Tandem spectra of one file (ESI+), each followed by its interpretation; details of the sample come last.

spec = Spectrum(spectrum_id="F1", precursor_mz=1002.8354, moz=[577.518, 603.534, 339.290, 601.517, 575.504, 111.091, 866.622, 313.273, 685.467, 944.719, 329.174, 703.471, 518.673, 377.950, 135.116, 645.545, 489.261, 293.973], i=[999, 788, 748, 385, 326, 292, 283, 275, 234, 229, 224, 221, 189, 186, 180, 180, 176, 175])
Low-mass fragments fit 135.116 C10H15+, 111.091 C6H11N2+. tR 8.7 min. Collision energy 35.

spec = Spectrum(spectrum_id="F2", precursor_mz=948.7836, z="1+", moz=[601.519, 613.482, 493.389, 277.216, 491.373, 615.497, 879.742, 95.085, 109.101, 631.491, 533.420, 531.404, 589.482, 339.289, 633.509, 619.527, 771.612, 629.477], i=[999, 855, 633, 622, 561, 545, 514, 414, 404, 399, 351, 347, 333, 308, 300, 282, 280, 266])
Tentative composition C57H106NO9+. tR 8.7 min. Collision energy 35.
Peaks:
  m/z 633.509 C39H69O6+
  m/z 631.491 C39H67O6+
  m/z 619.527 C39H71O5+
  m/z 615.497 C39H67O5+
  m/z 601.519 C39H69O4+
  m/z 589.482 C37H65O5+
  m/z 533.420 C33H57O5+
  m/z 531.404 C33H55O5+
  m/z 493.389 C30H53O5+
  m/z 491.373 C30H51O5+
  m/z 339.289 C21H39O3+
  m/z 277.216 C18H29O2+
  m/z 109.101 C8H13+
  m/z 95.085 C7H11+

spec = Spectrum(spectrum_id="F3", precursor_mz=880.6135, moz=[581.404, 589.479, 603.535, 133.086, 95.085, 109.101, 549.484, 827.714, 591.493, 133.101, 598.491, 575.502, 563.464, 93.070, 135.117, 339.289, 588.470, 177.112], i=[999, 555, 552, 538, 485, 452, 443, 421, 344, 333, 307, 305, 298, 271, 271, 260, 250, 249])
Low-mass fragments fit 135.117 C10H15+, 109.101 C8H13+, 95.085 C7H11+, 93.070 C7H9+. The spectrum may be mixed. tR 8.7 min. Collision energy 35.

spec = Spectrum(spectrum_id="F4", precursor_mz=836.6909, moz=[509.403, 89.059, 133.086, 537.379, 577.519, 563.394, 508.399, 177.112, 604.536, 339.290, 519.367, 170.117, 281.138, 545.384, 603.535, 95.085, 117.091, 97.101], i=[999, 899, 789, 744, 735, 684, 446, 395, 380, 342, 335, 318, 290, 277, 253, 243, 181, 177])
Low-mass fragments fit 170.117 C9H16NO2+, 117.091 C6H13O2+, 97.101 C7H13+, 95.085 C7H11+, 89.059 C4H9O2+. Often a marker: 89.059 (polyethylene glycol unit); isomers are possible. The spectrum may be mixed. tR 8.7 min. Collision energy 35.

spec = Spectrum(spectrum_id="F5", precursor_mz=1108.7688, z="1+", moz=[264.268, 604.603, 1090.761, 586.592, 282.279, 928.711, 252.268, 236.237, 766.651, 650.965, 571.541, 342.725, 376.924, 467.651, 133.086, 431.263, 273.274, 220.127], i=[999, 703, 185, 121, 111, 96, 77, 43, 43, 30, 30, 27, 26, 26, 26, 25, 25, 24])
C58H110NO18+; most likely C58H109NO18 as [M+H]+. No structure assigned. Class: Sphingolipids. tR 8.7 min. Collision energy 35.
Structure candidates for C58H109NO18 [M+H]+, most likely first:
  CCCCCCCCCCCCCC=CC(O)C(COC1OC(CO)C(OC2OC(CO)C(OC3OC(CO)C(O)C(O)C3O)C(O)C2O)C(O)C1O)NC(=O)CCCCCCCCCCCCCCCCCCCCC (0.29)
  CCCCCCCCCCCCCC=CC(O)C(COC1OC(COC2OC(CO)C(OC3OC(CO)C(O)C(O)C3O)C(O)C2O)C(O)C(O)C1O)NC(=O)CCCCCCCCCCCCCCCCCCCCC (0.10)
  iGb3Cer d18:1/22:0, CCCCCCCCCCCCCC=CC(O)C(COC1OC(CO)C(OC2OC(CO)C(O)C(OC3OC(CO)C(O)C(O)C3O)C2O)C(O)C1O)NC(=O)CCCCCCCCCCCCCCCCCCCCC (0.06)
  none of these (0.55)
Peaks:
  m/z 1090.761 C58H108NO17+ (H2O lost)
  m/z 766.651 C46H88NO7+
  m/z 282.279 C18H36NO+
  m/z 264.268 C18H34N+
  m/z 252.268 C17H34N+
  m/z 236.237 C16H30N+

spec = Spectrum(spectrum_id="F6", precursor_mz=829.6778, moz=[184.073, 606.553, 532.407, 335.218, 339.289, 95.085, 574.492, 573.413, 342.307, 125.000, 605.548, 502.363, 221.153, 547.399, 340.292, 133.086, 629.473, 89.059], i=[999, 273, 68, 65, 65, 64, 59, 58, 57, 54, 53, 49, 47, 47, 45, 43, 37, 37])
Likely the lipid SM 42:2;O3 (C47H93N2O7P, [M+H]+). tR 8.7 min. Collision energy 35.
Peaks:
  m/z 605.548 C39H73O4+
  m/z 502.363 C27H53NO5P+
  m/z 339.289 C21H39O3+
  m/z 221.153 C14H21O2+
  m/z 184.073 C5H15NO4P+
  m/z 125.000 C2H6O4P+
  m/z 95.085 C7H11+

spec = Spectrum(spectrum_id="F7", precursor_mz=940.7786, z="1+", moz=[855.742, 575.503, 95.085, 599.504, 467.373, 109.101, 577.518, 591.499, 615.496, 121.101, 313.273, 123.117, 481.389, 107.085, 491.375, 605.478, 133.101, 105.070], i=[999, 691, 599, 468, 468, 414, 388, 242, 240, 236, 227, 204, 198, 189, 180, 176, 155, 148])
Tentative composition C55H106NO10+. This ion alone may not settle the call. tR 8.7 min. Collision energy 35.
Peaks:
  m/z 591.499 C37H67O5+
  m/z 577.518 C37H69O4+
  m/z 575.503 C37H67O4+
  m/z 491.375 C33H49NO2+•
  m/z 481.389 C29H53O5+
  m/z 467.373 C28H51O5+
  m/z 313.273 C19H37O3+
  m/z 123.117 C9H15+
  m/z 121.101 C9H13+
  m/z 109.101 C8H13+
  m/z 107.085 C8H11+
  m/z 105.070 C8H9+
  m/z 95.085 C7H11+

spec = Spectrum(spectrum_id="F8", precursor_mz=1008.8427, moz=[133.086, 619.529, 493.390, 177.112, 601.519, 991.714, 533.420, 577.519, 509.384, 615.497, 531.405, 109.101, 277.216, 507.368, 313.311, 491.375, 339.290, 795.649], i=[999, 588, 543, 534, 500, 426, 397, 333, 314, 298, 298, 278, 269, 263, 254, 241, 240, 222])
Low-mass fragments fit 109.101 C8H13+. The spectrum may be mixed. tR 8.7 min. Collision energy 35.

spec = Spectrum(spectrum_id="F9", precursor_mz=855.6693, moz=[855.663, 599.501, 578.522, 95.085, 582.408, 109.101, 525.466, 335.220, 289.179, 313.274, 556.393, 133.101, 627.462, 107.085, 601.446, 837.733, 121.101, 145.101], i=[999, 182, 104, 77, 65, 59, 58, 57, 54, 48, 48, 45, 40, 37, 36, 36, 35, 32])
Low-mass fragments fit 145.101 C11H13+, 121.101 C9H13+, 109.101 C8H13+, 107.085 C8H11+, 95.085 C7H11+. The spectrum may be mixed. tR 8.7 min. Collision energy 35.

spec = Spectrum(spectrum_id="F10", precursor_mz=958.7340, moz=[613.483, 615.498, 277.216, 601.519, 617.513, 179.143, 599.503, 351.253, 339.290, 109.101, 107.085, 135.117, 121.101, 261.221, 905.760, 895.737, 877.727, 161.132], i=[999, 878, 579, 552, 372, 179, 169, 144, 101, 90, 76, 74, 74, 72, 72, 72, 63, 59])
Low-mass fragments fit 161.132 C12H17+, 135.117 C10H15+, 121.101 C9H13+, 109.101 C8H13+, 107.085 C8H11+. The spectrum may be mixed. tR 8.7 min. Collision energy 35.

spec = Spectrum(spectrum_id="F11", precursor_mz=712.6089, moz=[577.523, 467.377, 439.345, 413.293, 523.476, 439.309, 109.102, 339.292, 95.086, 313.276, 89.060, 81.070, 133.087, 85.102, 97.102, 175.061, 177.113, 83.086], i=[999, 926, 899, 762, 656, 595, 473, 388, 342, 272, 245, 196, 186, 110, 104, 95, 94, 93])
The ion is C42H82NO7+. The spectrum may be mixed. tR 8.7 min. Collision energy 35.

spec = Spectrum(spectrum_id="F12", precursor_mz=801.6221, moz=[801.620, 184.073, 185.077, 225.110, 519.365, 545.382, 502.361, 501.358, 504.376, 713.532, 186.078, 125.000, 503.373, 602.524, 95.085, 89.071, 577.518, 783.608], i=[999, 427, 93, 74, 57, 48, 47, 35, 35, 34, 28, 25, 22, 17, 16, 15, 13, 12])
Tentatively CCCCCC=CCC=CCCCCCCCC(=O)OC(COC(=O)CCCCCCCCCCCCCCCCCCC)COP(=O)(O)OCCN(C)C or a related isomer (C45H86NO8P, [M+H]+). Class: Glycerophospholipids. What was isolated is the M+1 isotope of that ion. tR 8.7 min. Collision energy 35.

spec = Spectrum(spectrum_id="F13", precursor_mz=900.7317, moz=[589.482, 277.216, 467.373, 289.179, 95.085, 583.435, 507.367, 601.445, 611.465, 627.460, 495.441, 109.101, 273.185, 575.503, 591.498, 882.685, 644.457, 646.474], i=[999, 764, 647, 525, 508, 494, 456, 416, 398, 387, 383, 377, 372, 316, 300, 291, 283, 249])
Low-mass fragments fit 109.101 C8H13+, 95.085 C7H11+. tR 8.7 min. Collision energy 35.

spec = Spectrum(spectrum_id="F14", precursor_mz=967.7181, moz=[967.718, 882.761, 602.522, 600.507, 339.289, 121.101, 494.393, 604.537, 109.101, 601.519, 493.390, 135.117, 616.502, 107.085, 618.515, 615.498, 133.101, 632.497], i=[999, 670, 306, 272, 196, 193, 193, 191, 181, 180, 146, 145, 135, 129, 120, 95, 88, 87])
Low-mass fragments fit 135.117 C10H15+, 121.101 C9H13+, 109.101 C8H13+, 107.085 C8H11+. The spectrum may be mixed. tR 8.8 min. Collision energy 35.

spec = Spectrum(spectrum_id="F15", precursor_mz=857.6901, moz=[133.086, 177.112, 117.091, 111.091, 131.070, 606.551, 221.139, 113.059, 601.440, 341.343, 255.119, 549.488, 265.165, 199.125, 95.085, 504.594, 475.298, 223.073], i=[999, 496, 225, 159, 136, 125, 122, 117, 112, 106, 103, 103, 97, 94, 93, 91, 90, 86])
Low-mass fragments fit 131.070 C6H11O3+, 117.091 C6H13O2+, 113.059 C6H9O2+, 111.091 C6H11N2+, 95.085 C7H11+. The spectrum may be mixed. tR 8.8 min. Collision energy 35.

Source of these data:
Species: Homo sapiens
MS platform: Obitrap ID-X Tribrid
Run details: clinical group: deceased body donor; time: 2-10 days (fresh, pre-placement); decomposition stage: Fresh; material: tibial bone; method: reversed-phase C18, positive ESI, lipidomics
Project: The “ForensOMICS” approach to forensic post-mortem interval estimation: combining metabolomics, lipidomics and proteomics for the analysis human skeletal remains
